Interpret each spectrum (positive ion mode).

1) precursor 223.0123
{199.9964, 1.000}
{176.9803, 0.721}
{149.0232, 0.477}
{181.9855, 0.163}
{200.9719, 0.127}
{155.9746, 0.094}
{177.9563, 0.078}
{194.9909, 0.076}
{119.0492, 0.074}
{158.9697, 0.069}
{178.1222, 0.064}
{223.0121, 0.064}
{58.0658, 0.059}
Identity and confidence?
Reads as inorganic or metal-containing ion. A better scan would help confirm this. Elutes at 4.7 min.

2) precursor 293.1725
{293.1720, 1.000} C15H26NaO4+ (precursor)
{101.0598, 0.104} C5H9O2+
{84.9597, 0.062}
{228.9143, 0.039}
{59.0497, 0.037} C3H7O+
{95.0860, 0.034} C7H11+
{81.0704, 0.024} C6H9+
{121.1015, 0.023} C9H13+
{233.1322, 0.023}
{205.1567, 0.020} C12H22NaO+
{57.0705, 0.019} C4H9+
{149.0960, 0.018} C10H13O+
{67.0549, 0.018} C5H7+
{91.0541, 0.017} C7H7+
Which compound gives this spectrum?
Ion formula probably C15H26NaO4+. A better scan would help confirm this. Elutes at 4.7 min.

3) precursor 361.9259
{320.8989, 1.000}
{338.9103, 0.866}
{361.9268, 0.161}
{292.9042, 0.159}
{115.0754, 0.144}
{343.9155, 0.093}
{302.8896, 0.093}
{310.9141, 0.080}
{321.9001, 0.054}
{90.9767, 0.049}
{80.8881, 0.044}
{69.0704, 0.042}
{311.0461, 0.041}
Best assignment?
Reads as inorganic or metal-containing ion. Elutes at 4.8 min.

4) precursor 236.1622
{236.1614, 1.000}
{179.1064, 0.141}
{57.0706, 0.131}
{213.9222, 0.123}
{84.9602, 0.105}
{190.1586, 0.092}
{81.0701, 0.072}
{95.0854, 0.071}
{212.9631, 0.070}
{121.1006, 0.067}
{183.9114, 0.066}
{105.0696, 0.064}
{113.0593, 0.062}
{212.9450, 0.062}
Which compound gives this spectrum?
Ion formula C12H23NNaO2+; adduct and structure open. Another ion of the same compound would help confirm this. Elutes at 4.7 min.

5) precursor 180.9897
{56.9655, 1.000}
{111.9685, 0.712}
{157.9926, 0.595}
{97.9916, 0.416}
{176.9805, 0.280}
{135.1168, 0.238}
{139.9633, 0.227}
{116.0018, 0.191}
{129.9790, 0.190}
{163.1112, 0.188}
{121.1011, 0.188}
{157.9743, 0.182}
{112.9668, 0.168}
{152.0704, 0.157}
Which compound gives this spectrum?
Probably not a sample metabolite as such: calcium adduct ion, CaC3H6N2O3Na+. Elutes at 4.7 min.

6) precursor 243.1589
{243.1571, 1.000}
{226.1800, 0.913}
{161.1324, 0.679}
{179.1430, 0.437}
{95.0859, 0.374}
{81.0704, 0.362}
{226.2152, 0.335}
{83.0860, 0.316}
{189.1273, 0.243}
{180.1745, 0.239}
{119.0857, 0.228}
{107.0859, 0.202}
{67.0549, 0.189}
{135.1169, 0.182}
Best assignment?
Losses from the precursor: 3 H2O to 189.1273, CH2O2 + H2O to 179.1430. Fragments with one fitting formula: 135.1169 C10H15+, 107.0859 C8H11+, 95.0859 C7H11+, 83.0860 C6H11+, 81.0704 C6H9+, 67.0549 C5H7+. Elutes at 4.7 min.

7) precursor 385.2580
{111.0807, 1.000} C7H11O+
{107.0857, 0.924} C8H11+
{115.0756, 0.805} C6H11O2+
{232.9267, 0.520}
{79.0548, 0.260} C6H7+
{97.0649, 0.246} C6H9O+
{95.0858, 0.223} C7H11+
{93.0704, 0.209} C7H9+
{109.0651, 0.142} C7H9O+
{250.9390, 0.128}
{81.0703, 0.098} C6H9+
{69.0705, 0.097} C5H9+
{214.9174, 0.097}
{129.0912, 0.081} C7H13O2+
What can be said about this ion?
Ion formula probably C21H37O6+. Elutes at 4.8 min.

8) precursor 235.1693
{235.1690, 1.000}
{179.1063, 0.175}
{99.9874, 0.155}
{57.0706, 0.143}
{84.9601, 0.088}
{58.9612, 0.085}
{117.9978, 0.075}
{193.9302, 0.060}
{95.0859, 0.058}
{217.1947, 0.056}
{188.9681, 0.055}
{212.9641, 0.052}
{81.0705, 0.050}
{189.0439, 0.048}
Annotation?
Ion formula C15H23O2+; adduct and structure open. Elutes at 4.8 min.

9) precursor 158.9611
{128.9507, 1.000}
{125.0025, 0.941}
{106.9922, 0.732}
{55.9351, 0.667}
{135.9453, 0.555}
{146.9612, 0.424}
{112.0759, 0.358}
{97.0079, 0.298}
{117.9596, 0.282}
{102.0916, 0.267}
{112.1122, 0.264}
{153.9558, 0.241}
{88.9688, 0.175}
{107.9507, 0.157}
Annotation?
Probably not a sample metabolite as such: iron adduct ion, FeC3H5NO3+. Elutes at 4.8 min.

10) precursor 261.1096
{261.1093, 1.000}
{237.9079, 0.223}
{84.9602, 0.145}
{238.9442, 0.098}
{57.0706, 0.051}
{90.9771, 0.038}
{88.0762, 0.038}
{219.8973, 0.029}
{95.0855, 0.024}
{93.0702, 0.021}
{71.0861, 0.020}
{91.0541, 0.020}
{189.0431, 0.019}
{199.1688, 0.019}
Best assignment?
Ion formula probably C13H18NaO4+. Elutes at 4.7 min.

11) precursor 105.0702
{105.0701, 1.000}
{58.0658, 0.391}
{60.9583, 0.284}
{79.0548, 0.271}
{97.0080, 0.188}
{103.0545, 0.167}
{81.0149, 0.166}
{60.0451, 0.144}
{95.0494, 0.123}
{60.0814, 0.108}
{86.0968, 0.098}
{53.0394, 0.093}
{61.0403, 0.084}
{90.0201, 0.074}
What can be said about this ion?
Fragments with one fitting formula: 103.0545 C8H7+, 79.0548 C6H7+. Elutes at 4.7 min.

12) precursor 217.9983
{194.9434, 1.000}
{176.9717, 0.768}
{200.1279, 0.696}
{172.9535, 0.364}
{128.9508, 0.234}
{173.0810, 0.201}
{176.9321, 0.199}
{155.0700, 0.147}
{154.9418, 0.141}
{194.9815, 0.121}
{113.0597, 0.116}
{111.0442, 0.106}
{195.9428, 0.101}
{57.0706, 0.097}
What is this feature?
Unknown. Elutes at 4.7 min.

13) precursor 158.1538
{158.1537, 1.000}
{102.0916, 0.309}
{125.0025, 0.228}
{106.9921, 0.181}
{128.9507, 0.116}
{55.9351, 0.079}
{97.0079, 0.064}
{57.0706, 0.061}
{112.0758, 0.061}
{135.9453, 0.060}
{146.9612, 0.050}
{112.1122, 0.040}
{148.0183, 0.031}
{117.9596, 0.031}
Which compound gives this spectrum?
Likely formula C9H19NO ([M+H]+, ion C9H20NO+). Elutes at 4.8 min.

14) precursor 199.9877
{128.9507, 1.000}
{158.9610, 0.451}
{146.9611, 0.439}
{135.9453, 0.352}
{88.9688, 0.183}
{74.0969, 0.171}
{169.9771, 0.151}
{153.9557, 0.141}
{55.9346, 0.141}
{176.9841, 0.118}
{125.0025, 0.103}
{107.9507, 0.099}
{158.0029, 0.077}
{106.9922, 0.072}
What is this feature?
Reads as inorganic or metal-containing ion. Elutes at 4.7 min.

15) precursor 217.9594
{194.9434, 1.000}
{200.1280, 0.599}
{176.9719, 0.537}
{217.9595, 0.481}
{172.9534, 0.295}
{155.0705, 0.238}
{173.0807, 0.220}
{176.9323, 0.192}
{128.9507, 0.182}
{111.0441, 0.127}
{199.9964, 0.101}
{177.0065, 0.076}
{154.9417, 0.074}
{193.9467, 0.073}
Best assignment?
Reads as inorganic or metal-containing ion. A better scan would help confirm this. Elutes at 4.7 min.

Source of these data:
Acquired on: Q Exactive
Run type: standard
Method: C18 positive ESI Q Exactive Plus
Title: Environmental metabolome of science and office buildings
